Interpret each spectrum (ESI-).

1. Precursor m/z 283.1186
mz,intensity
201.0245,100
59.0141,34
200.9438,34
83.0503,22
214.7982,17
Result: Tentative composition C14H19O6-. Another ion of the same compound would help confirm this. The spectrum may be mixed. RT = 26.9 min Energy setting: 30.

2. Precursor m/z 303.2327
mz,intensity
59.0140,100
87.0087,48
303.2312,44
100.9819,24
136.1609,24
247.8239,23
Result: Tentative composition C20H31O2-. The spectrum may be mixed. RT = 26.9 min Energy setting: 30.

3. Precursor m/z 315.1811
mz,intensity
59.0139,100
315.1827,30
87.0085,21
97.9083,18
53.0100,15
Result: Assigned ions: 87.0085 C3H3O3-, 59.0139 C2H3O2-. Tentative composition C16H27O6-. The spectrum may be mixed. RT = 26.9 min Energy setting: 30.

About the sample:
Organism: Caenorhabditis elegans
Acquired on: Thermo Orbitrap ID-X Tribrid
Genotype: wild type
Time: day 1 adult
Medium: NGM plates with OP50, 51 mM NaCl
Method: negative mode lipidomics, C18
Material: whole worms (day 1 adults)
Sample: sample source: C.Elegans tissue
Data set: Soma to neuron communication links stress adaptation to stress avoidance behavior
